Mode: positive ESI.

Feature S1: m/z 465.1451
122.072|100 [C6H8N3+] 465.145|36 [C23H22ClN6O3+ precursor] 281.049|14 [C16H10ClN2O+] 239.038|9 70.066|7 [C4H8N+] 139.098|5 [C6H11N4+] 110.072|4 [C5H8N3+] 167.093|4 [C7H11N4O+] 116.071|4 [C5H10NO2+] 215.001|4
Result: Tentative composition C23H22ClN6O3+. RT 7.8 min.
Structure candidates for C23H21ClN6O3 [M+H]+, most likely first: Loprazolam, CN1CCN(C=C2N=C3CN=C(c4ccccc4Cl)c4cc([N+](=O)[O-])ccc4N3C2=O)CC1: 0.47 | something else: 0.53

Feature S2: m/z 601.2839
102.055|100 [C4H8NO2+] 86.097|55 [C5H12N+] 338.135|54 [C15H20N3O6+] 197.129|49 [C10H17N2O2+] 209.093|40 [C10H13N2O3+] 133.061|37 [C4H9N2O3+] 70.066|31 [C4H8N+] 181.098|26 [C9H13N2O2+] 84.045|18 [C4H6NO+] 215.140|18 [C10H19N2O3+]
Result: Tentative composition C25H41N6O11+. RT 7.8 min.

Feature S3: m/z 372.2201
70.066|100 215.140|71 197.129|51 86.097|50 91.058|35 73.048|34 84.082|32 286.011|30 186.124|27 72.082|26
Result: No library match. No confident formula. By mass alone: 86.097 C5H12N+, 84.082 C5H10N+, 72.082 C4H10N+, 70.066 C4H8N+. RT 7.8 min.

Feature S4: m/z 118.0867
91.055|100 72.082|90 [C4H10N+ (loss of CH2O2)] 101.060|80 [C5H9O2+ (loss of NH3)] 90.948|51 55.055|42 [C4H7+ (loss of CH5NO2)] 72.938|38 56.943|37 56.050|24 [C3H6N+ (loss of C2H6O2)] 100.076|23 [C5H10NO+ (loss of H2O)] 74.954|22
Result: The ion is C5H12NO2+. RT 7.8 min.

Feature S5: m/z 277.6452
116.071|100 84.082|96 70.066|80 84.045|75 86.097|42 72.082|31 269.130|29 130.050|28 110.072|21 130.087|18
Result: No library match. No confident formula. By mass alone: 72.082 C4H10N+, 70.066 C4H8N+. RT 7.8 min.

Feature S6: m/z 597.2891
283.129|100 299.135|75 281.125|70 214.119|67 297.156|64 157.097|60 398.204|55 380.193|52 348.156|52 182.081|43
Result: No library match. No confident formula. RT 7.8 min.

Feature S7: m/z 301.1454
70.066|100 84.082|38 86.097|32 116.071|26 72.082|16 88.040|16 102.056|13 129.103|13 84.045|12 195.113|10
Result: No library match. No confident formula. By mass alone: 88.040 C3H6NO2+, 86.097 C5H12N+, 84.082 C5H10N+, 84.045 C4H6NO+, 72.082 C4H10N+, 70.066 C4H8N+. RT 7.9 min.

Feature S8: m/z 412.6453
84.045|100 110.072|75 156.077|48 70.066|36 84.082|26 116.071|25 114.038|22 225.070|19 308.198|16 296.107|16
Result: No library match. No confident formula. By mass alone: 156.077 C6H10N3O2+, 116.071 C5H10NO2+, 84.082 C5H10N+, 84.045 C4H6NO+, 70.066 C4H8N+. RT 7.9 min.

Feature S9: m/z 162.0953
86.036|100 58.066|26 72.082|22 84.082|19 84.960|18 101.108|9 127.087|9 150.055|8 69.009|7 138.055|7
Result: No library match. No confident formula. By mass alone: 101.108 C5H13N2+, 84.082 C5H10N+, 72.082 C4H10N+, 58.066 C3H8N+. RT 8.0 min.

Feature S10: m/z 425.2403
425.241|100 [C20H33N4O6+ precursor] 70.066|19 [C4H8N+] 84.081|19 [C5H10N+] 320.198|19 [C17H26N3O3+] 383.230|12 [C18H31N4O5+ (loss of C2H2O)] 294.146|11 [C14H20N3O4+] 72.082|11 [C4H10N+] 116.071|10 [C5H10NO2+] 110.072|9 [C5H8N3+] 130.087|7 [C6H12NO2+]
Result: Tentative composition C20H33N4O6+. RT 8.0 min.

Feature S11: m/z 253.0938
137.046|100 [C5H5N4O+] 84.081|60 [C5H10N+] 236.101|39 235.097|32 188.071|26 [C9H8N4O+•] 70.066|24 [C4H8N+] 236.067|20 [C10H10N3O4+ (loss of NH3)] 110.072|18 [C5H8N3+] 116.071|17 [C5H10NO2+] 86.097|16
Result: Ion C10H13N4O4+, likely [M+H]+ of C10H12N4O4; structure open. RT 8.0 min.
Structure candidates for C10H12N4O4 [M+H]+, most likely first: Deoxyinosine, O=c1[nH]cnc2c1ncn2C1CC(O)C(CO)O1: 0.07 | O=c1[nH]cnc2c1ncn2C1OC(CO)CC1O: 0.03 | something else: 0.90

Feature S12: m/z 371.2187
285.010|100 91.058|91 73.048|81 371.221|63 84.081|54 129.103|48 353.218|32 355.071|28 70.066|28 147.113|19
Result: Likely siloxane background ion. RT 8.1 min.

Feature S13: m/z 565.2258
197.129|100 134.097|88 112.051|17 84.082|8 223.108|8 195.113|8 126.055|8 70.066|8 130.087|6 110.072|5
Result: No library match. No confident formula. By mass alone: 134.097 C9H12N+, 84.082 C5H10N+, 70.066 C4H8N+. RT 8.1 min.

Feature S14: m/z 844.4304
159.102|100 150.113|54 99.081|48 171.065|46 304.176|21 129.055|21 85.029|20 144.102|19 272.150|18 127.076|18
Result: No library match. No confident formula. By mass alone: 150.113 C6H16NO3+, 99.081 C6H11O+, 85.029 C4H5O2+. RT 8.1 min.

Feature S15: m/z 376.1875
376.189|100 [C19H26N3O5+ precursor] 188.071|35 [C11H10NO2+] 70.066|23 [C4H8N+] 84.082|19 [C5H10N+] 116.071|14 [C5H10NO2+] 86.097|11 [C5H12N+] 72.082|10 [C4H10N+] 205.098|10 [C11H13N2O2+] 179.071|9 [C10H11O3+] 110.072|8 [C5H8N3+]
Result: Ion C19H26N3O5+, likely [M+H]+ of C19H25N3O5; structure open. RT 8.1 min.

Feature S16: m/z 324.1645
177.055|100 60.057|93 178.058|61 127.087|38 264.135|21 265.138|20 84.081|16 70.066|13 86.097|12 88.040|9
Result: Ion C16H23N2O5+, likely [M+H]+ of C16H22N2O5; structure open. The selected precursor is its M+1 isotope peak. RT 8.1 min.

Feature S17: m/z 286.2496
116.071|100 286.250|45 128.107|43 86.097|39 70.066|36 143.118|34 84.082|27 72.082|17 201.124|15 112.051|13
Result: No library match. Ranked ion formulas (unconfirmed): C15H32N3O2+ 0.86. Top candidate: [M+H]+ of C15H31N3O2. Under C15H32N3O2+: main product ions: 143.118 C7H15N2O+, 128.107 C7H14NO+, 116.071 C5H10NO2+, 112.051 C4H6N3O+, 86.097 C5H12N+, 84.082 C5H10N+, 72.082 C4H10N+, 70.066 C4H8N+. RT 8.2 min.

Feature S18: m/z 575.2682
72.082|100 [C4H10N+] 245.077|43 [C9H13N2O6+] 217.082|34 [C8H13N2O5+] 229.119|21 [C10H17N2O4+] 214.119|18 [C9H16N3O3+] 215.103|16 [C9H15N2O4+] 156.077|16 [C6H10N3O2+] 110.072|9 [C5H8N3+] 329.146|9 359.120|8 [C13H19N4O8+]
Result: Tentative composition C23H39N6O11+. RT 8.2 min.

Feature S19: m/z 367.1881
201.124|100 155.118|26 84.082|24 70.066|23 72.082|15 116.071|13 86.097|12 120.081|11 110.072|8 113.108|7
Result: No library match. Ranked ion formulas (unconfirmed): C19H23N6O2+ 0.21. By mass alone: 120.081 C8H10N+, 116.071 C5H10NO2+, 113.108 C6H13N2+, 86.097 C5H12N+, 84.082 C5H10N+, 72.082 C4H10N+, 70.066 C4H8N+. RT 8.2 min.

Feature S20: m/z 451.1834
136.076|100 [C8H10NO+] 116.071|43 [C5H10NO2+] 70.066|20 [C4H8N+] 84.082|12 [C5H10N+] 129.103|9 [C6H13N2O+] 133.061|7 [C4H9N2O3+] 72.082|7 [C4H10N+] 86.097|7 [C5H12N+] 88.040|5 [C3H6NO2+] 110.072|4 [C5H8N3+]
Result: Ion C20H27N4O8+, likely [M+H]+ of C20H26N4O8; structure open. RT 8.2 min.

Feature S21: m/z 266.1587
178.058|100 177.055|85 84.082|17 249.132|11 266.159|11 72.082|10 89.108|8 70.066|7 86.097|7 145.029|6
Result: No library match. No confident formula. Neutral losses: NH3 to 249.132. By mass alone: 89.108 C4H13N2+, 86.097 C5H12N+, 84.082 C5H10N+, 72.082 C4H10N+, 70.066 C4H8N+. RT 8.2 min.

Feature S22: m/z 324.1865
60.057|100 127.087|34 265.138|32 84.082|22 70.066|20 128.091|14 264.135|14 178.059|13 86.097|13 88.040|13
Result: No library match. No confident formula. By mass alone: 88.040 C3H6NO2+, 86.097 C5H12N+, 84.082 C5H10N+, 70.066 C4H8N+. RT 8.2 min.

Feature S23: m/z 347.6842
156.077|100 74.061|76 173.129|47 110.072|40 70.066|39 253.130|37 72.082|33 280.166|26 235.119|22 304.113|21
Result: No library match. No confident formula. By mass alone: 74.061 C3H8NO+, 72.082 C4H10N+, 70.066 C4H8N+. RT 8.2 min.

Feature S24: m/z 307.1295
307.130|100 [C15H19N2O5+ precursor] 84.082|83 [C5H10N+] 70.066|65 [C4H8N+] 116.071|56 [C5H10NO2+] 272.093|51 [C15H14NO4+ (loss of H2O + NH3)] 86.097|42 [C5H12N+] 230.082|39 [C13H12NO3+ (loss of C2H7NO2)] 130.087|36 [C6H12NO2+] 72.082|35 [C4H10N+] 289.119|29 [C15H17N2O4+ (loss of H2O)]
Result: Tentative composition C15H19N2O5+. This scan alone may not settle the call. RT 8.2 min.

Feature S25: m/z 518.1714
122.072|100 [C6H8N3+] 518.171|46 [C23H28N5O7S+ precursor] 443.140|31 [C21H23N4O5S+ (loss of C2H5NO2)] 352.151|26 277.054|15 353.154|11 84.082|10 [C5H10N+] 116.071|9 [C5H10NO2+] 259.043|8 [C14H11O3S+] 223.072|7 [C10H11N2O4+]
Result: Tentative composition C23H28N5O7S+. RT 8.3 min.

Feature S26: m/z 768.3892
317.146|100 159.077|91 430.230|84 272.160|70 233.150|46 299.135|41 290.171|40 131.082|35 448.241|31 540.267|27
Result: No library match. No confident formula. By mass alone: 159.077 C6H11N2O3+, 131.082 C5H11N2O2+. RT 8.3 min.

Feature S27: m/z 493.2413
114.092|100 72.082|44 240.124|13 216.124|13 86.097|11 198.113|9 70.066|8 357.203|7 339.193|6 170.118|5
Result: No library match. No confident formula. By mass alone: 86.097 C5H12N+, 72.082 C4H10N+, 70.066 C4H8N+. RT 8.3 min.

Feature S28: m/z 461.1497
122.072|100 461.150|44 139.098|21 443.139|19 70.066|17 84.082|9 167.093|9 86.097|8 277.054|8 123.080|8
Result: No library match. Ranked ion formulas (unconfirmed): C21H25N4O6S+ 0.39. Neutral losses: H2O to 443.139. By mass alone: 139.098 C6H11N4+, 122.072 C6H8N3+, 86.097 C5H12N+, 84.082 C5H10N+, 70.066 C4H8N+. RT 8.3 min.

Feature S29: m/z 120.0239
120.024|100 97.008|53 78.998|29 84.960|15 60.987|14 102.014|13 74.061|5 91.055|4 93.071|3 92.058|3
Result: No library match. No confident formula. Neutral losses: H2O to 102.014. RT 8.4 min.

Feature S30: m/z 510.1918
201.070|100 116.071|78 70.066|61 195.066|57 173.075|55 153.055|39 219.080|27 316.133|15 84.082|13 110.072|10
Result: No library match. No confident formula. By mass alone: 116.071 C5H10NO2+, 84.082 C5H10N+, 70.066 C4H8N+. RT 8.4 min.

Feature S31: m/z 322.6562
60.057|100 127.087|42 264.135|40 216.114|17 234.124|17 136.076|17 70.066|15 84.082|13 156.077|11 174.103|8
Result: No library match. No confident formula. By mass alone: 84.082 C5H10N+, 70.066 C4H8N+. RT 8.4 min.

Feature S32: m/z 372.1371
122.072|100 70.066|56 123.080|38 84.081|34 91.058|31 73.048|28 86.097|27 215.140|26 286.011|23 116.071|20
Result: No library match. No confident formula. By mass alone: 122.072 C6H8N3+, 116.071 C5H10NO2+, 86.097 C5H12N+, 84.081 C5H10N+, 70.066 C4H8N+. RT 8.4 min.

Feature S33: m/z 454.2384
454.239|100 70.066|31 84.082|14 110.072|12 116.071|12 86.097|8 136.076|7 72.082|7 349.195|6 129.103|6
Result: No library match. Ranked ion formulas (unconfirmed): C22H36N3O5S+ 0.69. Top candidate: [M+H]+ of C22H35N3O5S. Under C22H36N3O5S+: main product ions: 349.195 C19H29N2O2S+, 136.076 C8H10NO+, 129.103 C6H13N2O+, 116.071 C5H10NO2+, 110.072 C5H8N3+, 86.097 C5H12N+, 84.082 C5H10N+, 72.082 C4H10N+, 70.066 C4H8N+. RT 8.4 min.

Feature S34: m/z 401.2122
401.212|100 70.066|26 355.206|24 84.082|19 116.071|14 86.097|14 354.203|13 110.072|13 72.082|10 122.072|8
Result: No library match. No confident formula. Neutral losses: CH2O2 to 355.206. By mass alone: 122.072 C6H8N3+, 116.071 C5H10NO2+, 86.097 C5H12N+, 84.082 C5H10N+, 72.082 C4H10N+, 70.066 C4H8N+. RT 8.4 min.

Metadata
Sample origin: Mus musculus
Instrument: Q-Exactive
Study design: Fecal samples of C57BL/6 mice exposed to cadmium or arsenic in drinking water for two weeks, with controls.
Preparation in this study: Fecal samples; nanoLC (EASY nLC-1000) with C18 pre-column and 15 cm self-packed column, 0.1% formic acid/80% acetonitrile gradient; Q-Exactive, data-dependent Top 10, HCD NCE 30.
Time: 2 weeks exposure
Medium: drinking water
Method: nanoLC Q-Exactive positive DDA
Strain: C57BL/6
Material: feces
Data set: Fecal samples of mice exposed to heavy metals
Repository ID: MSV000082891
